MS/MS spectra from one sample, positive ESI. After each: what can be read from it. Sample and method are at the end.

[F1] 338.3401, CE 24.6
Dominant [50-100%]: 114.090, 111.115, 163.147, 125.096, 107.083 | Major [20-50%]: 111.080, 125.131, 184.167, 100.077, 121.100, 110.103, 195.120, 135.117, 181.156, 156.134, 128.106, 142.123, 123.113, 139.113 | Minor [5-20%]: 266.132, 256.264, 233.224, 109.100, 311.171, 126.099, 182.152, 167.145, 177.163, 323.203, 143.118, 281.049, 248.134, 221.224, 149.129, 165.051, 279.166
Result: Fragments with one fitting formula: 121.100 C9H13+, 111.080 C7H11O+, 109.100 C8H13+. RT = 11.8 min

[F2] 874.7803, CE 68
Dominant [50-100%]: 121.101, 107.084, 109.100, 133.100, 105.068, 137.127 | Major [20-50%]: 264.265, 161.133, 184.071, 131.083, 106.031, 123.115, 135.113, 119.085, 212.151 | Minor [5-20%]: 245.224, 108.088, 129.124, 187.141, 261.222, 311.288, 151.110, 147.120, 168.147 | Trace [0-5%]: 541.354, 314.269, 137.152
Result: Fragments with one fitting formula: 133.100 C10H13+, 119.085 C9H11+, 109.100 C8H13+. RT = 11.9 min

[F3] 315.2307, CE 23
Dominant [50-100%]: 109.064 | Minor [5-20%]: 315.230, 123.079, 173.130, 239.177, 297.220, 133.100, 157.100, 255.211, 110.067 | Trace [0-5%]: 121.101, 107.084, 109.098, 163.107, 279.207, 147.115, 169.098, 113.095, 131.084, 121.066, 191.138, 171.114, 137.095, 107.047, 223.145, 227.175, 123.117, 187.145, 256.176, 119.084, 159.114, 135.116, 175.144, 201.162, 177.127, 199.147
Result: Tentatively progesterone, CC(=O)C1CCC2C3CCC4=CC(=O)CCC4(C)C3CCC12C (C21H30O2, [M+H]+). (p = 0.58). RT = 11.8 min.
Annotated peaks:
  109.064 C7H9O+
  121.101 C9H13+
  123.079 C8H11O+
  133.100 C10H13+
  157.100 C12H13+
  297.220 C21H29O+ loss of H2O
  315.230 C21H31O2+ precursor
Ranked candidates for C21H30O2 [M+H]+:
  progesterone, CC(=O)C1CCC2C3CCC4=CC(=O)CCC4(C)C3CCC12C, p=58%
  C=C1CCC(O)CC1=CC=C1CCCC2(C)C(C(C)=O)CCC12, p=8%
  CC(=O)C1CCC2C1CCC1(C)C2CCC2=CC(=O)CCC21C, p=7%
  CC(C)C12CCC3C(CCC4=CC(=O)CCC43C)C1CCC2=O, p=4%
  not listed, p=23%

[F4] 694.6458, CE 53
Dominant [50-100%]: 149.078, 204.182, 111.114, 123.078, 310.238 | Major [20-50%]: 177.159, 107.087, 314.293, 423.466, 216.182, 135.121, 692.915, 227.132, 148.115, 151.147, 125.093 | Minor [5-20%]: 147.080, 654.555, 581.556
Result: Tentative composition C47H84NO2+. A better scan would help confirm this. Much of the strong signal is not assigned to this ion. RT = 11.8 min

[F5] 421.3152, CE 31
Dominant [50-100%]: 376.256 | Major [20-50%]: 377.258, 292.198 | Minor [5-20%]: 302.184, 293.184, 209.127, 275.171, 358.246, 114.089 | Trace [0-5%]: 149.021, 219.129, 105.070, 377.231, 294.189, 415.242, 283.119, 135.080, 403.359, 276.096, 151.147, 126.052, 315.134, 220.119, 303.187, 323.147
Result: Candidate ion formulas, none certain: C23H41N4O3+ 0.17. Neutral losses: C2H7N to 376.256. RT = 11.7 min

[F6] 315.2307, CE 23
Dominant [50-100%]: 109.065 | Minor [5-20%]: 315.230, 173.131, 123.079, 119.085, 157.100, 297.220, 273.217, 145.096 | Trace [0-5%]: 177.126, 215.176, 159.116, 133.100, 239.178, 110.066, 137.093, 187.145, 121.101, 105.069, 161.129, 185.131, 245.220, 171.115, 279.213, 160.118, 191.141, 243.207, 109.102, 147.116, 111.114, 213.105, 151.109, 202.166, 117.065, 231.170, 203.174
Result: Tentatively progesterone, CC(=O)C1CCC2C3CCC4=CC(=O)CCC4(C)C3CCC12C (C21H30O2, [M+H]+). Class: Steroids and steroid derivatives. (p = 0.58). RT = 11.7 min.
Annotated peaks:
  109.065 C7H9O+
  119.085 C9H11+
  123.079 C8H11O+
  133.100 C10H13+
  157.100 C12H13+
  159.116 C12H15+
  173.131 C13H17+
  177.126 C12H17O+
  239.178 C18H23+ loss of C3H8O2
  297.220 C21H29O+ loss of H2O
  315.230 C21H31O2+ precursor
Ranked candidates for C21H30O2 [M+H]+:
  progesterone, CC(=O)C1CCC2C3CCC4=CC(=O)CCC4(C)C3CCC12C, p=58%
  C=C1CCC(O)CC1=CC=C1CCCC2(C)C(C(C)=O)CCC12, p=8%
  CC(=O)C1CCC2C1CCC1(C)C2CCC2=CC(=O)CCC21C, p=7%
  CC(C)C12CCC3C(CCC4=CC(=O)CCC43C)C1CCC2=O, p=4%
  not listed, p=23%

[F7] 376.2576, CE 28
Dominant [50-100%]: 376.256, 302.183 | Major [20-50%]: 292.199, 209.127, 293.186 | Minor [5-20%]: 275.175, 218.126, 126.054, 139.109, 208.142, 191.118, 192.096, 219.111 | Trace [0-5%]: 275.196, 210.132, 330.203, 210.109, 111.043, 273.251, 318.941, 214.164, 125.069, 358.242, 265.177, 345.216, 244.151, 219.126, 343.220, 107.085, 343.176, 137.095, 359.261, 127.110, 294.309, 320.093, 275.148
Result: Ion C21H34N3O3+, likely [M+H]+ of C21H33N3O3; structure open. Class: Benzene and substituted derivatives. (p = 0.91). RT = 11.9 min.
Annotated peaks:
  111.043 C6H7O2+
  126.054 C6H8NO2+
  209.127 C11H17N2O2+
  219.111 C12H15N2O2+
  275.175 C16H23N2O2+
  292.199 C16H26N3O2+ loss of C5H8O
  293.186 C16H25N2O3+ loss of C5H9N
  330.203 C20H28NO3+ loss of CH6N2
  345.216 C20H29N2O3+ loss of CH5N
  376.256 C21H34N3O3+ precursor
Ranked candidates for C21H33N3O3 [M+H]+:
  CC(C)(C)C(=O)Nc1cc(NC(=O)C(C)(C)C)cc(NC(=O)C(C)(C)C)c1, p=62%
  not listed, p=38%

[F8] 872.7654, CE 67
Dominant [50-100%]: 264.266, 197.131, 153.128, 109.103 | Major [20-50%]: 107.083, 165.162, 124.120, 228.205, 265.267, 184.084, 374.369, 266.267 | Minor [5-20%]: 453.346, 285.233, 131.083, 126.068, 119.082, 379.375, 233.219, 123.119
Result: Tentative composition C55H102NO6+. A better scan would help confirm this. RT = 11.9 min

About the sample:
Source: Homo sapiens
Instrument: Agilent 6550 QTOF
Material: follicular fluid
Clinical group: unexplained infertility
Method: RPLC positive mode
Sample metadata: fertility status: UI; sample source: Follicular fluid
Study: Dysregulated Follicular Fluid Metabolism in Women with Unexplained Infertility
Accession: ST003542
